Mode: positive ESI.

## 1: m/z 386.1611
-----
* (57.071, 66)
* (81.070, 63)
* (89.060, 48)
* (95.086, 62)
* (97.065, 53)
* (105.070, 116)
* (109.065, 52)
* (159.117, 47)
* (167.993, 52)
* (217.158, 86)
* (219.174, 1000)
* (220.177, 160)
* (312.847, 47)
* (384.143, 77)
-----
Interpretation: Tentative composition C22H28NOS2+. Class: Benzothiazoles. RT = 41.9 min.
Peak formulas, by exact mass: 219.174 C15H23O+ | 217.158 C15H21O+ | 167.993 C7H6NS2+ | 159.117 C12H15+ | 109.065 C7H9O+ | 105.070 C8H9+ | 97.065 C6H9O+ | 95.086 C7H11+ | 81.070 C6H9+ | 57.071 C4H9+

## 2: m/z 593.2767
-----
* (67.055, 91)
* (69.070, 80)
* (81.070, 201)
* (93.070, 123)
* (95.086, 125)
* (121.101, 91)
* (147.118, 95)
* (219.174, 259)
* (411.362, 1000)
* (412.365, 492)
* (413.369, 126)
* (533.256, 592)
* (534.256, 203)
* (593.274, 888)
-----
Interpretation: Neutral losses: C2H4O2 to 533.256. Fragments with one fitting formula: 121.101 C9H13+, 95.086 C7H11+, 93.070 C7H9+, 81.070 C6H9+, 69.070 C5H9+. RT = 41.9 min

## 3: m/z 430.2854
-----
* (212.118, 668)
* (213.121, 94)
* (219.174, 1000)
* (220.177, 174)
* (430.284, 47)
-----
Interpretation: Tentative composition C28H36N3O+. RT = 41.9 min.
Structure candidates for C28H35N3O [M+H]+, most likely first: CC(C)(C)c1cc(CNC(=Nc2ccccc2)Nc2ccccc2)cc(C(C)(C)C)c1O (in silico) 13% | not listed 87%
Peak formulas, by exact mass: 430.284 C28H36N3O+ precursor | 219.174 C15H23O+ | 212.118 C13H14N3+

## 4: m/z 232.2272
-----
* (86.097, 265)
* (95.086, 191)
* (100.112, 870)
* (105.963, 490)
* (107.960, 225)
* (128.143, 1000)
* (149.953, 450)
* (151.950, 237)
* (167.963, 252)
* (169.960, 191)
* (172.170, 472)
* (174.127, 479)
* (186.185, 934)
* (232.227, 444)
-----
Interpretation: Tentative composition C13H30NO2+. RT = 42.0 min.
Peak formulas, by exact mass: 232.227 C13H30NO2+ precursor | 186.185 C11H24NO+ (C2H6O lost) | 172.170 C10H22NO+ (C3H8O lost) | 128.143 C8H18N+ | 100.112 C6H14N+ | 95.086 C7H11+ | 86.097 C5H12N+

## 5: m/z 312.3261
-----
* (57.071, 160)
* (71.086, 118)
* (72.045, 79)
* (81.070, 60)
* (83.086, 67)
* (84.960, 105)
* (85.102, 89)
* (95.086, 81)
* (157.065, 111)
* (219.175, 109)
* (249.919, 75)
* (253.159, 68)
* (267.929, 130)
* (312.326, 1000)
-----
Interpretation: Ion C20H42NO+, likely [M+H]+ of C20H41NO; structure open. RT = 41.9 min

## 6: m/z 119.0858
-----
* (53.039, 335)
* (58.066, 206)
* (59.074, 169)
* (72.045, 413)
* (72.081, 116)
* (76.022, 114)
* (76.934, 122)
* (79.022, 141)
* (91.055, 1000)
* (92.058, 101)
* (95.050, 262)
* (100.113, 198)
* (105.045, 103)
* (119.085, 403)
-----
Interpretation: Tentative composition C9H11+. May be an in-source fragment. RT = 41.9 min

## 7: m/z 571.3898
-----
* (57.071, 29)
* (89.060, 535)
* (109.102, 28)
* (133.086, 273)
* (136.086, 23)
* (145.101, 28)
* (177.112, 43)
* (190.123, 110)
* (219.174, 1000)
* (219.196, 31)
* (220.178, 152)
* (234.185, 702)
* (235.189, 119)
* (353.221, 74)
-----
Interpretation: Fragments with one fitting formula: 133.086 C6H13O3+, 89.060 C4H9O2+. Often a marker: 133.086 (polyethylene glycol unit), 89.060 (polyethylene glycol unit); isomers are possible. RT = 41.9 min

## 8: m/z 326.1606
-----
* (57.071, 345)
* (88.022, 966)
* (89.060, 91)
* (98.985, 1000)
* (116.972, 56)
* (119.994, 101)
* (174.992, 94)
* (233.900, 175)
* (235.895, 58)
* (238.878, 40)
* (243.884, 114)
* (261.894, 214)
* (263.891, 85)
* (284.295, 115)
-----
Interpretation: Tentative composition C17H28NOS2+. Much of the strong signal is not assigned to this ion. RT = 41.9 min

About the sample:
Organism or sample type: Nelumbo nucifera
MS platform: Q Exactive
Study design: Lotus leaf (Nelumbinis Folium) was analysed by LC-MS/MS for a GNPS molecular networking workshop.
Run details: material: leaf; method: Q Exactive
Dataset: Workshop molecular network
Repository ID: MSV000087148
